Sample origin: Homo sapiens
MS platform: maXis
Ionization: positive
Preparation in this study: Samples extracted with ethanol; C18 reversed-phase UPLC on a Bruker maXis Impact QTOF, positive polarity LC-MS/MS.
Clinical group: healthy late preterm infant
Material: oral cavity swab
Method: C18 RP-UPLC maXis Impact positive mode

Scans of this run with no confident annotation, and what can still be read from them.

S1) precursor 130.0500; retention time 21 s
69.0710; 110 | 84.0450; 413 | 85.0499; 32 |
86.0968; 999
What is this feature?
Ion formula C5H8NO3+; adduct and structure open. Much of the strong signal is not assigned to this ion.

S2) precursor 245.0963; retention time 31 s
70.0665; 33 | 86.0968; 36 | 98.0623; 31 |
125.0705; 344 C6H9N2O+ | 153.1022; 60 C8H13N2O+ loss of C2H4O2S | 181.0978; 999 C9H13N2O2+ loss of CH4OS |
182.1022; 104 | 200.1277; 51
What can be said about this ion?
Tentatively Cyclo(L-Pro-OMet), C[S+]([O-])CCC1NC(=O)C2CCCN2C1=O or a related isomer (C10H16N2O3S, [M+H]+). Class: Carboxylic acids and derivatives.
Ranked candidates for C10H16N2O3S [M+H]+: Cyclo(L-Pro-OMet), C[S+]([O-])CCC1NC(=O)C2CCCN2C1=O, p=0.62; something else, p=0.38

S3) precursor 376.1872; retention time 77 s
70.0663; 404 C4H8N+ | 105.0339; 200 C7H5O+ | 116.0707; 377 C5H10NO2+ |
117.0751; 52 | 123.0449; 49 C7H7O2+ | 136.0753; 999 C8H10NO+ |
137.0789; 94 | 143.1170; 38 | 149.0598; 530 C9H9O2+ |
233.1283; 624 C13H17N2O2+ | 234.1327; 64 | 261.1223; 97 C14H17N2O3+ |
279.1369; 120
Which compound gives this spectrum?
Tentatively Pro-Tyr-Pro, O=C(NC(Cc1ccc(O)cc1)C(=O)N1CCCC1C(=O)O)C1CCCN1 or a related isomer (C19H25N3O5, [M+H]+).
Ranked candidates for C19H25N3O5 [M+H]+: Pro-Tyr-Pro, O=C(NC(Cc1ccc(O)cc1)C(=O)N1CCCC1C(=O)O)C1CCCN1, p=0.60; Tyr-Pro-Pro, NC(Cc1ccc(O)cc1)C(=O)N1CCCC1C(=O)N1CCCC1C(=O)O, p=0.08; something else, p=0.32

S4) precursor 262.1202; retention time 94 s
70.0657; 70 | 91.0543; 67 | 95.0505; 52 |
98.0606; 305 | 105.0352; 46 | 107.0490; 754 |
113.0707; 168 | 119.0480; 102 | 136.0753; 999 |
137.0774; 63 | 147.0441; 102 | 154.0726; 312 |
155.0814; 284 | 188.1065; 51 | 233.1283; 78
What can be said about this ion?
Formula candidates: C13H16N3O3+ (score 0.40, explains 92%). Small ions: 95.0505 C6H7O+, 70.0657 C4H8N+.

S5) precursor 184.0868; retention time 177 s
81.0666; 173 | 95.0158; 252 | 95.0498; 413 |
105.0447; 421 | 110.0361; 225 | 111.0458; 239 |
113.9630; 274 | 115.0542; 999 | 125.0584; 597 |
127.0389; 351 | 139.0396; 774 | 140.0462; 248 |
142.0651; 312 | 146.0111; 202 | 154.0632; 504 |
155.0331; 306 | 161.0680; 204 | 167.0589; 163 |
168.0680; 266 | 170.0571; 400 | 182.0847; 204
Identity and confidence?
Ion C11H10N3+, likely [M+H]+ of C11H9N3; structure open.

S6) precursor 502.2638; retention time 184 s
116.0700; 227 C5H10NO2+ | 120.0793; 173 C8H10N+ | 129.1025; 529 C6H13N2O+ |
137.0595; 101 C8H9O2+ | 211.0751; 999 C14H11O2+ | 212.0803; 124 |
222.1219; 133 | 225.0888; 360 | 240.1338; 454 C11H18N3O3+ |
241.1362; 100 | 249.0898; 113 | 263.1078; 190 C18H15O2+ |
263.1377; 227 | 267.1548; 97 C10H23N2O6+ | 273.0896; 122 |
291.1001; 450 C14H15N2O5+ | 309.1119; 472 C19H17O4+ | 359.2039; 130 |
369.1906; 232 C20H25N4O3+ | 387.2021; 363 C20H27N4O4+ | 388.2024; 159 |
502.2681; 102 C25H36N5O6+ precursor
Which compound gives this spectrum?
Ion C25H36N5O6+, likely [M+H]+ of C25H35N5O6; structure open. This scan alone may not settle the call.
Ranked candidates for C25H35N5O6 [M+H]+: NCCCCC(NC(=O)C1CCC(=O)N1)C(=O)NC(Cc1ccccc1)C(=O)N1CCCC1C(=O)O (in silico), p=0.18; something else, p=0.82

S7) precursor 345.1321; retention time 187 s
105.0331; 517 C7H5O+ | 106.0378; 45 | 155.0850; 52 C12H11+ |
163.0747; 471 C10H11O2+ | 164.0800; 65 | 183.0795; 73 C13H11O+ |
197.0951; 35 | 207.0788; 66 C15H11O+ | 211.0753; 999 C14H11O2+ |
212.0767; 140 | 221.0954; 39 | 223.0737; 70 C15H11O2+ |
225.0906; 433 C15H13O2+ | 226.0950; 62 | 235.0776; 36 |
245.0950; 133 C18H13O+ | 249.0900; 74 C17H13O2+ loss of C2H8O4 | 253.0836; 60 C16H13O3+ loss of C3H8O3 |
263.1060; 189 C18H15O2+ loss of CH6O4 | 273.0914; 99 C19H13O2+ loss of H8O4 | 291.0993; 70 C19H15O3+ loss of 3 H2O |
317.0788; 64
What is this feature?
Ion C19H21O6+, likely [M+H]+ of C19H20O6; structure open.
Ranked candidates for C19H20O6 [M+H]+: Carpinontriol A, O=C1CC(O)C(O)Cc2ccc(O)c(c2)-c2cc(ccc2O)CC1O, p=0.12; carpinontriol B, O=C1CCc2ccc(O)c(c2)-c2cc(ccc2O)CC(O)C(O)C1O, p=0.10; O=C1CC(O)Cc2ccc(O)c(c2)-c2cc(ccc2O)CC(O)C1O, p=0.03; something else, p=0.75

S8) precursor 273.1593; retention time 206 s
79.0539; 87 C6H7+ | 82.0505; 40 | 103.0537; 395 C8H7+ |
105.0337; 45 C7H5O+ | 105.0669; 35 | 107.0487; 291 C7H7O+ |
108.0529; 30 | 125.1067; 999 C7H13N2+ | 126.1086; 111 |
131.0501; 210 C9H7O+ | 140.0576; 119 | 149.0569; 50 |
203.0577; 34 | 215.0204; 44 | 227.1559; 43 C15H19N2+ loss of CH2O2 |
273.1593; 847 C16H21N2O2+ precursor
Which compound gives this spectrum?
Ion C16H21N2O2+, likely [M+H]+ of C16H20N2O2; structure open.

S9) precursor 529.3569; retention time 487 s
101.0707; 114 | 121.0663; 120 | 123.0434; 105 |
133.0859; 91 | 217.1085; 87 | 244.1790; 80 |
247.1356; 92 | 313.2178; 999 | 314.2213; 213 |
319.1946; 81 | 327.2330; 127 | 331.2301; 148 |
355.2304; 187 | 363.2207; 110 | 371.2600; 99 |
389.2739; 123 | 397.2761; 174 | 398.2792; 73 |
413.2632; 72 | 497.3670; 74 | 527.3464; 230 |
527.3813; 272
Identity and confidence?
Small ions: 101.0707 C4H9N2O+.

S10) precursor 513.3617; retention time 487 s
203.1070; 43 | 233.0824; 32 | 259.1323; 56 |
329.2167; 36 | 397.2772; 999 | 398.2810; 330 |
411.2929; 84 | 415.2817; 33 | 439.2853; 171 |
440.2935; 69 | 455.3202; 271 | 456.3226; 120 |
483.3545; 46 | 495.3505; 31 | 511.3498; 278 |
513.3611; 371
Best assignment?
Formula candidates: C26H49N4O6+ (score 0.11, explains 93%).

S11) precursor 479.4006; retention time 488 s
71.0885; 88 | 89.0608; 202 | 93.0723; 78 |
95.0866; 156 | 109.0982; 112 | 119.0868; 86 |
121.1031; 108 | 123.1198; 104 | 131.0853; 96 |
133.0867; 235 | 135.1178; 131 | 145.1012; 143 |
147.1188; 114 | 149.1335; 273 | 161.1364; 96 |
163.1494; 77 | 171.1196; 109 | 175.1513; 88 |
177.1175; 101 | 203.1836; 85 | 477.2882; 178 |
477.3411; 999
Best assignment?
Small ions: 163.1494 C12H19+, 149.1335 C11H17+, 135.1178 C10H15+, 95.0866 C7H11+, 89.0608 C4H9O2+. Possible markers: 89.0608 (polyethylene glycol unit).

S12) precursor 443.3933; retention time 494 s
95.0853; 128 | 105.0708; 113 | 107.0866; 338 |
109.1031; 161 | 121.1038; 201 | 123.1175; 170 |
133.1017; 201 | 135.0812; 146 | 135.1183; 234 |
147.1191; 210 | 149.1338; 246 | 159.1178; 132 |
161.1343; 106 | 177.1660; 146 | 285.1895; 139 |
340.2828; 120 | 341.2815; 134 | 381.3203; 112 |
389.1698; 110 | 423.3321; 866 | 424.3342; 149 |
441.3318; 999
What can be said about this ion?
Ion formula C30H51O2+; adduct and structure open. This scan alone may not settle the call.

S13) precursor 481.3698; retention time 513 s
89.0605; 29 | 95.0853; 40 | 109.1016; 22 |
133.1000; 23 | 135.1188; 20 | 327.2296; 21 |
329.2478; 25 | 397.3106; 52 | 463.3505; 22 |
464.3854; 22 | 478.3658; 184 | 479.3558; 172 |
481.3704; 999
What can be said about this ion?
Small ions: 109.1016 C8H13+, 89.0605 C4H9O2+. Possible markers: 89.0605 (polyethylene glycol unit).

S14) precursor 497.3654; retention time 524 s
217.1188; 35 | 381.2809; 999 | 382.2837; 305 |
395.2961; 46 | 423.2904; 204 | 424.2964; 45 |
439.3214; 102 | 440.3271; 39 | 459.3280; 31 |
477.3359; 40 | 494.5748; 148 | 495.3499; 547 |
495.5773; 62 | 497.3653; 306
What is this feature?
Formula candidates: C32H49O4+ (score 0.18, explains 73%).

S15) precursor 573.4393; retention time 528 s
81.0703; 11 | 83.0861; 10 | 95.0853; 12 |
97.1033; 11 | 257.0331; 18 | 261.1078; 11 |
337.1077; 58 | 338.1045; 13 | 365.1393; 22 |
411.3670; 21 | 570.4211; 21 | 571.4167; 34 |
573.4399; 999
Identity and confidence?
Small ions: 83.0861 C6H11+, 81.0703 C6H9+.
